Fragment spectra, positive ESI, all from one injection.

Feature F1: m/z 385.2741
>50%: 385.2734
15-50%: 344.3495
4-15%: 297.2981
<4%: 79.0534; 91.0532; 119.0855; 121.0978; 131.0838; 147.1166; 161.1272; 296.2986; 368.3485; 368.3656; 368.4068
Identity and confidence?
Low-mass fragments fit 147.1166 C11H15+, 119.0855 C9H11+, 91.0532 C7H7+, 79.0534 C6H7+. No formula scored well. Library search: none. Retention time: 4.6 min.

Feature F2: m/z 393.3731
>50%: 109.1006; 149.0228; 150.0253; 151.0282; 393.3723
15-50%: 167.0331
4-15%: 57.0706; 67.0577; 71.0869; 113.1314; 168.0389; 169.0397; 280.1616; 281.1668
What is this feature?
Low-mass fragments fit 113.1314 C8H17+, 109.1006 C8H13+, 57.0706 C4H9+. No formula scored well. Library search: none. Retention time: 4.6 min.

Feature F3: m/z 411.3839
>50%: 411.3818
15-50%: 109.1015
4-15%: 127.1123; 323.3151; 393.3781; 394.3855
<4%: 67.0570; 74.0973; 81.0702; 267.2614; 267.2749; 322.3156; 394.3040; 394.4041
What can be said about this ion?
Ion formula C26H51O3+; adduct and structure open. Class: Fatty Acyls. A better scan would help confirm this. Confidence 0.91. Retention time: 4.6 min.
Assigned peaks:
81.0702 = C6H9+
109.1015 = C8H13+
127.1123 = C8H15O+
411.3818 = C26H51O3+ precursor

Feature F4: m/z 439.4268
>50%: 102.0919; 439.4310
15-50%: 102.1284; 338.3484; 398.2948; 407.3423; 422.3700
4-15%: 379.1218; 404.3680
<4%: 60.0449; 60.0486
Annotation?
Low-mass fragments fit 102.1284 C6H16N+, 102.0919 C5H12NO+, 60.0449 C2H6NO+. No formula scored well. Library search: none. Retention time: 4.6 min.

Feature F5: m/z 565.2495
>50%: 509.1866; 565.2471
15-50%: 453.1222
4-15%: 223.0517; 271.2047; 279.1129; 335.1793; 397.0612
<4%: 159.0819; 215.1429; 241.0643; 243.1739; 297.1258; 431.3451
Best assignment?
Best ion formula, uncertain: C29H43O7P2+. Confidence 0.58. Retention time: 4.7 min.
Assigned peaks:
223.0517 = C11H12O3P+
271.2047 = C19H27O+
335.1793 = C26H23+
397.0612 = C17H19O7P2+
453.1222 = C21H27O7P2+
509.1866 = C25H35O7P2+ loss of C4H8
565.2471 = C29H43O7P2+ precursor

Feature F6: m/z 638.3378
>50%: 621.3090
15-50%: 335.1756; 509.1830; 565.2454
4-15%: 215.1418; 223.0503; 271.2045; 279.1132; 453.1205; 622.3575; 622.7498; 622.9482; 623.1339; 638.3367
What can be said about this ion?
Best ion formula, uncertain: C33H54NO7P2+. Confidence 0.59. Retention time: 4.7 min.
Ranked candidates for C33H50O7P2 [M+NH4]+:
0.39 CC(C)(C)c1ccc(OP2OCC3(CO2)COP(=O)(Oc2ccc(C(C)(C)C)cc2C(C)(C)C)OC3)c(C(C)(C)C)c1
0.61 other
Assigned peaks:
215.1418 = C15H19O+
271.2045 = C19H27O+
453.1205 = C21H27O7P2+
509.1830 = C25H35O7P2+
565.2454 = C29H43O7P2+ loss of C4H11N
621.3090 = C33H51O7P2+ loss of NH3
638.3367 = C33H54NO7P2+ precursor

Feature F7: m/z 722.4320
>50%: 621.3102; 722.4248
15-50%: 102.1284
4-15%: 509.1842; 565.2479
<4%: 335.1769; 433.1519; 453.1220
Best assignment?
Low-mass fragments fit 102.1284 C6H16N+. Tentative formulas, best first: C35H64NO14+ (score 0.39, explains 100%). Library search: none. Retention time: 4.7 min.

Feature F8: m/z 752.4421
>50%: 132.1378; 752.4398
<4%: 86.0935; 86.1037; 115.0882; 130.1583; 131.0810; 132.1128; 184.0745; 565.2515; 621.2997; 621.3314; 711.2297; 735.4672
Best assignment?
Low-mass fragments fit 132.1378 C7H18NO+, 132.1128 C5H14N3O+. No formula scored well. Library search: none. Retention time: 4.7 min.

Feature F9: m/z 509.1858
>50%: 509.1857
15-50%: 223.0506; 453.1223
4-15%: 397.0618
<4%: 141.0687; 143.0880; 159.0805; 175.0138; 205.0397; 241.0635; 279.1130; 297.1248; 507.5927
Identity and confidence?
Reads as metal adduct ion. Confidence 0.66. Retention time: 4.7 min.

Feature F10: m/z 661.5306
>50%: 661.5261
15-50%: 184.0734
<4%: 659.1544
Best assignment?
Likely formula C36H73N2O6P ([M+H]+, ion C36H74N2O6P+). A better scan would help confirm this. Confidence 0.78. Retention time: 4.7 min.
Assigned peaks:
184.0734 = C5H15NO4P+
661.5261 = C36H74N2O6P+ precursor

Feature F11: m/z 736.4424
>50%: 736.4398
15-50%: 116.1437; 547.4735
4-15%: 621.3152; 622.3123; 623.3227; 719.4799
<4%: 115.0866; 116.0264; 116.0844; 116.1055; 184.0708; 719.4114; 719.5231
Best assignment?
Low-mass fragments fit 116.1437 C7H18N+, 115.0866 C5H11N2O+. No formula scored well. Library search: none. Retention time: 4.8 min.

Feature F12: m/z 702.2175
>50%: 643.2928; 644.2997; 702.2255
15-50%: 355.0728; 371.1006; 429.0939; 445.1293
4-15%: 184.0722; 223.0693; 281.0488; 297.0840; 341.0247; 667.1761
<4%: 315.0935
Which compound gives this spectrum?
Reads as siloxane background ion. A better scan would help confirm this. Confidence 0.90. Retention time: 4.8 min.

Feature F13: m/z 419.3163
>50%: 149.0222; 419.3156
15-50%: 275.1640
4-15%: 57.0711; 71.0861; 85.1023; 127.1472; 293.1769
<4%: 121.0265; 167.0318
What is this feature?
Likely Diisononyl phthalate, CC(C)CCCCCCOC(=O)c1ccccc1C(=O)OCCCCCCC(C)C or a close isomer (C26H42O4, [M+H]+). Class: Benzene and substituted derivatives. Confidence 0.76. Retention time: 4.8 min.
Ranked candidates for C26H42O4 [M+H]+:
0.76 Diisononyl phthalate, CC(C)CCCCCCOC(=O)c1ccccc1C(=O)OCCCCCCC(C)C
0.08 Bis(3,5,5-trimethylhexyl) phthalate, CC(CCOC(=O)c1ccccc1C(=O)OCCC(C)CC(C)(C)C)CC(C)(C)C
0.16 other
Assigned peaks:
71.0861 = C5H11+
127.1472 = C9H19+
149.0222 = C8H5O3+
275.1640 = C17H23O3+
419.3156 = C26H43O4+ precursor

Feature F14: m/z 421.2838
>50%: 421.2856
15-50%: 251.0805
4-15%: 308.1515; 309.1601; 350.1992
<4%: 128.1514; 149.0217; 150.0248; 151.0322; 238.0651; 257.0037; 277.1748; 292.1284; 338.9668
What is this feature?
Likely formula C27H36N2O2 ([M+H]+, ion C27H37N2O2+). Class: Anthracenes. Confidence 0.79. Retention time: 4.9 min.
Ranked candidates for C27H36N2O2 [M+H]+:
0.07 CCCCCCCCNc1ccc(NCCCCC)c2c1C(=O)c1ccccc1C2=O (in silico)
0.03 1-(2-ethylhexylamino)-4-(pentylamino)anthracene-9,10-dione, CCCCCNc1ccc(NCC(CC)CCCC)c2c1C(=O)c1ccccc1C2=O
0.90 other
Assigned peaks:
251.0805 = C15H11N2O2+
308.1515 = C19H20N2O2+•
309.1601 = C19H21N2O2+
350.1992 = C22H26N2O2+•
421.2856 = C27H37N2O2+ precursor

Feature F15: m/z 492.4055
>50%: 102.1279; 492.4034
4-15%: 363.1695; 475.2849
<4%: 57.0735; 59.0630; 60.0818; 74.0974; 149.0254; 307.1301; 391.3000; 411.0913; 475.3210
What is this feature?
Low-mass fragments fit 102.1279 C6H16N+. Tentative formulas, best first: C30H54NO4+ (score 0.33, explains 41%). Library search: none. Retention time: 5.0 min.

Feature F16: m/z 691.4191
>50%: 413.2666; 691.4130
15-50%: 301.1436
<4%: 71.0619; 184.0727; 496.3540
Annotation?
Best ion formula, uncertain: C40H60NaO8+. A better scan would help confirm this. Confidence 0.75. Retention time: 5.1 min.
Assigned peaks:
301.1436 = C18H21O4+
691.4130 = C40H60NaO8+ precursor

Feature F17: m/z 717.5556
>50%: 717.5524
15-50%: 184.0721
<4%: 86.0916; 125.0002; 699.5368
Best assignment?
Likely the lipid SM 34:2;O3 (C39H77N2O7P, [M+H]+). Confidence 0.85. Retention time: 5.1 min.
Assigned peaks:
125.0002 = C2H6O4P+
184.0721 = C5H15NO4P+
717.5524 = C39H78N2O7P+ precursor

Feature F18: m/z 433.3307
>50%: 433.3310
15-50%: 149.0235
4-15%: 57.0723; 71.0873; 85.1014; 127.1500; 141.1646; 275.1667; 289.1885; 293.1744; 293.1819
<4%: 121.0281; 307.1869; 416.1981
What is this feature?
Ion formula C27H45O4+; adduct and structure open. A better scan would help confirm this. Retention time: 5.1 min.

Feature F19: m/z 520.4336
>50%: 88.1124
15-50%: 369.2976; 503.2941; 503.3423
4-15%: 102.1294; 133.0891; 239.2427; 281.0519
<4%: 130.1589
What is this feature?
Low-mass fragments fit 88.1124 C5H14N+. Tentative formulas, best first: C32H58NO4+ (score 0.11, explains 50%). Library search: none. Retention time: 5.1 min.

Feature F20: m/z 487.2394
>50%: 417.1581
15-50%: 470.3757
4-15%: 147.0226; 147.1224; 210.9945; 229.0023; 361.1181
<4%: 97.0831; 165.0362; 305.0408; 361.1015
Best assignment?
Likely formula C24H40O6P2 ([M+H]+, ion C24H41O6P2+). Confidence 0.75. Retention time: 5.2 min.
Ranked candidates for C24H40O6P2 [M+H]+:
0.20 CC(C)(C)COP1OCC2(CO1)COP(Oc1ccc(C(C)(C)C)cc1C(C)(C)C)OC2 (in silico)
0.80 other
Assigned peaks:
229.0023 = C5H11O6P2+
417.1581 = C19H31O6P2+ loss of C5H10

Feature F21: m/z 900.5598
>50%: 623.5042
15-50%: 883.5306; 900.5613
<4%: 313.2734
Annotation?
Likely formula C47H79O13P ([M+NH4]+, ion C47H83NO13P+). Class: Glycerophospholipids. Confidence 0.90. Retention time: 5.2 min.
Assigned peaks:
883.5306 = C47H80O13P+ loss of NH3
900.5613 = C47H83NO13P+ precursor

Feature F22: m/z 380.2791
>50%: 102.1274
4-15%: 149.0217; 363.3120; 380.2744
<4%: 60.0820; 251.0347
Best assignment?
Low-mass fragments fit 102.1274 C6H16N+. Tentative formulas, best first: C22H38NO4+ (score 0.31, explains 51%). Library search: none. Retention time: 5.2 min.

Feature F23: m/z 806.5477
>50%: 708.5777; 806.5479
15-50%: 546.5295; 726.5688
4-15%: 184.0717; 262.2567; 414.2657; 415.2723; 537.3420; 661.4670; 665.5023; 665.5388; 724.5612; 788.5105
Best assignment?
A weak lead: SHexCer 36:2;O2, C42H79NO11S, [M+H]+. Confidence 0.58. Retention time: 5.2 min.
Assigned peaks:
184.0717 = C9H12O4+•
414.2657 = C22H40NO4S+
537.3420 = C27H53O8S+
665.5023 = C36H73O8S+
665.5388 = C37H77O7S+
708.5777 = C42H78NO7+ loss of H2O4S
788.5105 = C42H76O11S+•
806.5479 = C42H80NO11S+ precursor

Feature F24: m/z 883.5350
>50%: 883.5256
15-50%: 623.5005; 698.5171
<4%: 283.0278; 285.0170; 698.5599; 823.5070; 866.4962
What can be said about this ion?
Likely formula C47H79O13P ([M+H]+, ion C47H80O13P+). Confidence 0.80. Retention time: 5.2 min.
Assigned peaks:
823.5070 = C45H76O11P+ loss of C2H4O2
883.5256 = C47H80O13P+ precursor

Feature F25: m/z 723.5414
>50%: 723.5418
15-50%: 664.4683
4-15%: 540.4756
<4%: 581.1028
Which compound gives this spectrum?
Likely the lipid SM 34:2;O2 (C39H77N2O6P, [M+Na]+). Confidence 0.88. Retention time: 5.3 min.
Assigned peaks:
664.4683 = C36H68NNaO6P+ loss of C3H9N
723.5418 = C39H77N2NaO6P+ precursor

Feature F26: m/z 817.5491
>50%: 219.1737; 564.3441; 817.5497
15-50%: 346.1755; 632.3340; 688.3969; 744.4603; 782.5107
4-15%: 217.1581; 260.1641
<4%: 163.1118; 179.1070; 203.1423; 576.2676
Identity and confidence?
Likely formula C48H69N3O7 ([M+NH4]+, ion C48H73N4O7+). Class: Benzene and substituted derivatives. Confidence 0.74. Retention time: 5.3 min.
Ranked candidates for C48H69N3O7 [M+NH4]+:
0.12 CC(C)(C)c1cc(Cn2c(=O)n(Cc3cc(C(C)(C)C)c(O)c(C(C)(C)C)c3)c(=O)n(C(O)c3cc(C(C)(C)C)c(O)c(C(C)(C)C)c3)c2=O)cc(C(C)(C)C)c1O (in silico)
0.04 CC(C)(C)c1cc(Cn2c(=O)n(Cc3cc(C(C)(C)C)c(O)c(C(C)(C)C)c3)c(=O)n(Cc3cc(C(C)(C)C)c(O)c(C(C)(C)CO)c3)c2=O)cc(C(C)(C)C)c1O (in silico)
0.84 other
Assigned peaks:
217.1581 = C15H21O+
219.1737 = C15H23O+
260.1641 = C16H22NO2+
346.1755 = C18H24N3O4+
564.3441 = C33H46N3O5+
632.3340 = C36H46N3O7+
688.3969 = C40H54N3O7+
744.4603 = C44H62N3O7+ loss of C4H11N
782.5107 = C48H68N3O6+ loss of H2O + NH3
817.5497 = C48H73N4O7+ precursor

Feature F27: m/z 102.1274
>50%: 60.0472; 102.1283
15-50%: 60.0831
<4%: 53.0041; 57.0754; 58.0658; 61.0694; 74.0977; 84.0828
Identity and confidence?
Best ion formula, uncertain: C6H16N+. Retention time: 5.3 min.

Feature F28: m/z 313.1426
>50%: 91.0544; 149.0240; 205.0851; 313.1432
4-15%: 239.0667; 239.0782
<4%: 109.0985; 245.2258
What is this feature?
Likely Benzyl butyl phthalate, CCCCOC(=O)c1ccccc1C(=O)OCc1ccccc1 or a close isomer (C19H20O4, [M+H]+). Class: Benzene and substituted derivatives. Confidence 0.81. Retention time: 5.3 min.
Ranked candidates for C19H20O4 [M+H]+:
0.45 Benzyl butyl phthalate, CCCCOC(=O)c1ccccc1C(=O)OCc1ccccc1
0.55 other
Assigned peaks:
91.0544 = C7H7+
149.0240 = C8H5O3+
205.0851 = C12H13O3+
313.1432 = C19H21O4+ precursor

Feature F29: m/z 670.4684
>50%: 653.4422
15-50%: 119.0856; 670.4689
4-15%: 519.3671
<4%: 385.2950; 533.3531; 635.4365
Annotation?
Likely formula C40H60O7 ([M+NH4]+, ion C40H64NO7+). Confidence 0.79. Retention time: 5.4 min.
Ranked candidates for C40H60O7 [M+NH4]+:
0.30 CCCCCCCCCCCCCCCCCC(=O)OCC(O)C1OC(c2ccc(C)cc2)OC2COC(c3ccc(C)cc3)OC21
0.03 CCCCCCCCCCCCCCCCCC(=O)OCC(O)C1OC(c2ccc(C)c(C)c2)OC2COC(c3ccccc3)OC21 (in silico)
0.03 CCCCCCCCCCCCCCCC(=O)OCC(O)C1OC(c2ccc(CC)cc2)OC2COC(c3ccc(CC)cc3)OC21 (in silico)
0.64 other
Assigned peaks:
119.0856 = C9H11+
519.3671 = C31H51O6+
653.4422 = C40H61O7+ loss of NH3
670.4689 = C40H64NO7+ precursor

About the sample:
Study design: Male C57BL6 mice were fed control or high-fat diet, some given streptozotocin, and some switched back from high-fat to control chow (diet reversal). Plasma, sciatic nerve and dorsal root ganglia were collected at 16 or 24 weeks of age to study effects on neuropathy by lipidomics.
Run type: pooled QC
Dataset: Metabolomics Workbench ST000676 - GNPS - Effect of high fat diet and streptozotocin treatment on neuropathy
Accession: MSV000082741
